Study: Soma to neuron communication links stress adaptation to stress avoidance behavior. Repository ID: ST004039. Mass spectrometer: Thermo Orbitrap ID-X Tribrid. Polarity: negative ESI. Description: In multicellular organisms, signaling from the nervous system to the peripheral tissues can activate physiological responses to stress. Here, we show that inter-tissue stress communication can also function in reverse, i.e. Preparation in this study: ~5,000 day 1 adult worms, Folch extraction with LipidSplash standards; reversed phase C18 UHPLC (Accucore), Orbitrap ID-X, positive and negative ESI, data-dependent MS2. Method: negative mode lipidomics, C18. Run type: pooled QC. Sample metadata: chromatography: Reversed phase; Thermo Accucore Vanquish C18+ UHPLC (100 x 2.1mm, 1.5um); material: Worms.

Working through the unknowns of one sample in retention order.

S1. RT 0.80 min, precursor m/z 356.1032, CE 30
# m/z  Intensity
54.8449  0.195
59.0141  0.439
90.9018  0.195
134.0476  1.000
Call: Likely 5'-methylthioadenosine, CSCC1OC(n2cnc3c(N)ncnc32)C(O)C1O (C11H15N5O3S, [M+CH3COO]-). This scan alone may not settle the call. Estimated probability 0.76.
Assigned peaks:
134.0476 C5H4N5- deprotonated adenine
59.0141 C2H3O2-
Candidates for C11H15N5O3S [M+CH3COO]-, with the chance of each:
5'-methylthioadenosine, CSCC1OC(n2cnc3c(N)ncnc32)C(O)C1O, p=0.76
not listed, p=0.24

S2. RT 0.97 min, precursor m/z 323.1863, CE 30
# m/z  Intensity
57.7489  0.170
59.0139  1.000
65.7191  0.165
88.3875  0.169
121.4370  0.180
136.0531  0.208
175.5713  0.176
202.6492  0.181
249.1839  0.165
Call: Tentative composition C18H27O5-. Estimated probability 0.86.
Assigned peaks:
136.0531 C8H8O2-•
59.0139 C2H3O2-

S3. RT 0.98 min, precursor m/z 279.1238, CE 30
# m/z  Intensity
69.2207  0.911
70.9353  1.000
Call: Tentative composition C15H19O5-. This scan alone may not settle the call. The spectrum may be mixed.

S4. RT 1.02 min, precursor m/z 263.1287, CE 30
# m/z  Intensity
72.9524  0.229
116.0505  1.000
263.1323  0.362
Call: Tentative composition C15H19O4-. This scan alone may not settle the call. The spectrum may be mixed.

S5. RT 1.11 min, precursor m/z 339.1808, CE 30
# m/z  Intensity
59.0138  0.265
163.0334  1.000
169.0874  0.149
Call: Tentative composition C18H27O6-. The spectrum may be mixed.

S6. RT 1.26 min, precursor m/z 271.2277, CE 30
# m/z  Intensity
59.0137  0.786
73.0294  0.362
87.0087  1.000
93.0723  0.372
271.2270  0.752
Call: Tentative composition C16H31O3-. Estimated probability 0.87. The spectrum may be mixed.
Assigned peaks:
271.2270 C16H31O3- (precursor)
87.0087 C3H3O3- (C13H28 lost)
73.0294 C3H5O2- (C13H26O lost)
59.0137 C2H3O2-

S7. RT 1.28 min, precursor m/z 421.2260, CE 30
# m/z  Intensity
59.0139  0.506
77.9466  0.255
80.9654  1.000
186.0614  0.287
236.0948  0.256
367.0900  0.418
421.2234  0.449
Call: Tentatively Docusate, CCCCC(CC)COC(=O)CC(C(=O)OCC(CC)CCCC)S(=O)(=O)O (C20H38O7S, [M-H]-). Estimated probability 0.56. The spectrum may be mixed.
Assigned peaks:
421.2234 C20H37O7S- (precursor)
80.9654 HO3S-
59.0139 C2H3O2-
Candidates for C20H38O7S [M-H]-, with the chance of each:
Docusate, CCCCC(CC)COC(=O)CC(C(=O)OCC(CC)CCCC)S(=O)(=O)O, p=0.56
not listed, p=0.44

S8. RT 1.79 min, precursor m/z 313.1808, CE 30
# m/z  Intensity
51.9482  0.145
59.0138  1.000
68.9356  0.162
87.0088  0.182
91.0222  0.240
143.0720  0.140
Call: Tentative formulas, best first: C20H25O3- 0.53. If right, neutral C20H26O3, [M-H]-. Assuming C20H25O3-: peaks explained: 143.0720 C7H11O3-, 87.0088 C3H3O3-, 59.0138 C2H3O2-. The spectrum may be mixed.

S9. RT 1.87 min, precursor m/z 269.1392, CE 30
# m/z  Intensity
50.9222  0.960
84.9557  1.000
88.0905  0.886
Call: Tentative composition C14H21O5-. This scan alone may not settle the call. The spectrum may be mixed.

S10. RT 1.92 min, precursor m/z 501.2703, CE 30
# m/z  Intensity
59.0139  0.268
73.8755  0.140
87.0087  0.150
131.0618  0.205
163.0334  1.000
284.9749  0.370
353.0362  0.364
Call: Unknown. The spectrum may be mixed.

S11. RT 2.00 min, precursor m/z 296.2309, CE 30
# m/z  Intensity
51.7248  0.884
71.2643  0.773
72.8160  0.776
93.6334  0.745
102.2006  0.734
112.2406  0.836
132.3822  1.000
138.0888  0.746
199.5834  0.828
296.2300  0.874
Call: Tentative composition C18H31O3-. What was isolated is the M+1 isotope of that ion.

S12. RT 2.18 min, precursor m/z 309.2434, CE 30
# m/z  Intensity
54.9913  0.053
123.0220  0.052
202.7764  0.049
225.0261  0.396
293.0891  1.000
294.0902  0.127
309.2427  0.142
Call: Tentative composition C19H33O3-. Another ion of the same compound would help confirm this. Some main peaks are unassigned, so the spectrum may be mixed. The spectrum may be mixed.

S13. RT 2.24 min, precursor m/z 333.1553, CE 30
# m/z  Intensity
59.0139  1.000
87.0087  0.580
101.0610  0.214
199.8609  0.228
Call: Tentative composition C15H25O8-. Estimated probability 0.89.
Assigned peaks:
101.0610 C5H9O2-
87.0087 C3H3O3-
59.0139 C2H3O2-

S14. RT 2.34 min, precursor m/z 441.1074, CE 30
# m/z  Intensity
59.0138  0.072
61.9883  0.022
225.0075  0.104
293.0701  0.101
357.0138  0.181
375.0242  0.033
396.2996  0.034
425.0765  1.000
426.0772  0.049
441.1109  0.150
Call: Tentative formulas, best first: C17H21N4O8S- 0.14.

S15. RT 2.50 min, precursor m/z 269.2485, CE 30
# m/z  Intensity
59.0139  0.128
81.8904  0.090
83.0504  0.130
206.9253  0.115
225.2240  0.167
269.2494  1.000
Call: Tentative composition C17H33O2-. The spectrum may be mixed.

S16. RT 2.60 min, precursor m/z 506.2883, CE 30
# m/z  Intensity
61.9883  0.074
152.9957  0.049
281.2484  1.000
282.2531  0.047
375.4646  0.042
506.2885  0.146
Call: Ion C24H45NO8P-, likely [M-H]- of C24H46NO8P; structure open. Estimated probability 0.72.
Assigned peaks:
506.2885 C24H45NO8P- (precursor)
281.2484 C18H33O2-
152.9957 C3H6O5P-
Candidates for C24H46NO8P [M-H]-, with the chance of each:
CCCCCCCCC=CCCCCCCCC(=O)OCC(O)COP(=O)(O)OCCNC=O (in silico), p=0.07
CCCCCCCCC=CCCCCCCCC(=O)OCC(C)OP(=O)(O)OCC(N)C(=O)O, p=0.04
not listed, p=0.89

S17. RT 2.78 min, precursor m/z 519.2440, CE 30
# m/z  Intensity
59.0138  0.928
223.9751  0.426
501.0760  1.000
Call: Tentative composition C24H39O12-. Another ion of the same compound would help confirm this. Some main peaks are unassigned, so the spectrum may be mixed. The spectrum may be mixed.

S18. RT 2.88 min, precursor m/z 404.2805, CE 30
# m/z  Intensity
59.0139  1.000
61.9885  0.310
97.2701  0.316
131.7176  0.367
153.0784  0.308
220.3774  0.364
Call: Tentative composition C24H38NO4-. This scan alone may not settle the call.

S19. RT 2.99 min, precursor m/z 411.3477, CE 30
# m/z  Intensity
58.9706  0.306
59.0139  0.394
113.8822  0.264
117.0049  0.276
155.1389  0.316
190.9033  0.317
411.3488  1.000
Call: Tentative composition C25H47O4-. This scan alone may not settle the call. Some main peaks are unassigned, so the spectrum may be mixed. The spectrum may be mixed.

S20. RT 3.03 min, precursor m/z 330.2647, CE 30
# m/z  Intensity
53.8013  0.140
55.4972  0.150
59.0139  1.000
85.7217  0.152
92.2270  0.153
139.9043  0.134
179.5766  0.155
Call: Ion C18H36NO4-, likely [M-H]- of C18H37NO4; structure open. This scan alone may not settle the call. Estimated probability 0.73. The spectrum may be mixed.
Assigned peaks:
59.0139 C2H3O2-

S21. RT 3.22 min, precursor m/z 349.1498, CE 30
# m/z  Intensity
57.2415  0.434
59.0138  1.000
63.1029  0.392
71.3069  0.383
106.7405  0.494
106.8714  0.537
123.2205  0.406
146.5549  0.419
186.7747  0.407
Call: Tentative composition C15H25O9-. Some main peaks are unassigned, so the spectrum may be mixed.

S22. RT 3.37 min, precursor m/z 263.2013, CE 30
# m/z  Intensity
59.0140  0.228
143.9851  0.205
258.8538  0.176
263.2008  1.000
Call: Tentative composition C17H27O2-.

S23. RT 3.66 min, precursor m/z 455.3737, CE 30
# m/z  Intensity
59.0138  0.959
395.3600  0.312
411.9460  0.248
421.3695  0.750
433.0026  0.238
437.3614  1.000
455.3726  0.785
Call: Ion C27H51O5-, likely [M-H]- of C27H52O5; structure open. The spectrum may be mixed.

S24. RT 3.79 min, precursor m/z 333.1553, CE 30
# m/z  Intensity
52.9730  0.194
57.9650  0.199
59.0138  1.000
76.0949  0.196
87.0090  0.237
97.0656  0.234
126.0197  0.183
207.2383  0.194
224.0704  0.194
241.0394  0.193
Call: Composition C15H25O8-; not identified further. This scan alone may not settle the call. Estimated probability 0.96.
Assigned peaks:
97.0656 C6H9O-
87.0090 C3H3O3-
59.0138 C2H3O2-

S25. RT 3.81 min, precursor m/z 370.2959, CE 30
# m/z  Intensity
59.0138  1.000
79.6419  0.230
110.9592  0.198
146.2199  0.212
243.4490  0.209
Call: Composition C21H40NO4-; not identified further. This scan alone may not settle the call. Estimated probability 0.97. The spectrum may be mixed.
Assigned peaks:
59.0138 C2H3O2-

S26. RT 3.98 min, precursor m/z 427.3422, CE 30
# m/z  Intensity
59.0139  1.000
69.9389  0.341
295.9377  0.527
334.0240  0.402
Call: Composition C25H47O5-; not identified further. This scan alone may not settle the call. Some main peaks are unassigned, so the spectrum may be mixed. The spectrum may be mixed.

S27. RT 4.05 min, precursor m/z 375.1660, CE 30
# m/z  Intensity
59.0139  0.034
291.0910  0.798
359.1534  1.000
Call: Tentative composition C17H27O9-. Another ion of the same compound would help confirm this. Some main peaks are unassigned, so the spectrum may be mixed. The spectrum may be mixed.

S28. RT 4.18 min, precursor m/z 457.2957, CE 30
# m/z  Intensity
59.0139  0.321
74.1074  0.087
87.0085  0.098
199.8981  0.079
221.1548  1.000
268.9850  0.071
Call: Tentative formulas, best first: C28H41O5- 0.72. Assuming C28H41O5-: main product ions: 221.1548 C14H21O2-, 87.0085 C3H3O3-, 59.0139 C2H3O2-. The spectrum may be mixed.

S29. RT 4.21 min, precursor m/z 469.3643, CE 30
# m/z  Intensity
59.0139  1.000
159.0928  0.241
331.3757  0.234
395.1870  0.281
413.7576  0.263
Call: Tentative formulas, best first: C26H49N2O5- 0.29. The spectrum may be mixed.

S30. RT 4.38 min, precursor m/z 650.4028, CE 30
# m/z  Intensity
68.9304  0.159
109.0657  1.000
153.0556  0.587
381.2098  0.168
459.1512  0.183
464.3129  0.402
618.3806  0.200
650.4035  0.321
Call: No confident match or formula.

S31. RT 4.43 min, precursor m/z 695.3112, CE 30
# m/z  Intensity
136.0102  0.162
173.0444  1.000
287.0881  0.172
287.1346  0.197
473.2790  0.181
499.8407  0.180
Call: Tentative formulas, best first: C42H45F2N2O3S- 0.50; C39H46F3N2O4S- 0.33. The spectrum may be mixed.

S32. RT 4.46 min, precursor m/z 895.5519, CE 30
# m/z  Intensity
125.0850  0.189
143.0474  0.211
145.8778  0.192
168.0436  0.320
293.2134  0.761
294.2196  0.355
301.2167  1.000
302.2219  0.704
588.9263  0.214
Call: [M+CH3COO]- of C46H78NO10P; a weak lead is CCCCCC=CCC=CCC=CC=CC(O)CCCC(=O)OC(COC(=O)CCCCCCCCc1oc(CCC)c(C)c1C)COP(=O)([O-])OCC[N+](C)(C)C or something close to it. What was isolated is the M+1 isotope of that ion. Estimated probability 0.52.

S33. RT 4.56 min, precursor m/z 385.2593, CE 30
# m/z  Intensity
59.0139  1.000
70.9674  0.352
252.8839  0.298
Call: Tentative composition C21H37O6-. Estimated probability 0.73. The spectrum may be mixed.
Assigned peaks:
59.0139 C2H3O2-

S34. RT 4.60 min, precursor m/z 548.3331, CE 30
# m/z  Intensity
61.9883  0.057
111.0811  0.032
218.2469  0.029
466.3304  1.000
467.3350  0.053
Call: Tentative formulas, best first: C29H46N3O7- 0.56. If right, neutral C29H47N3O7, [M-H]-.
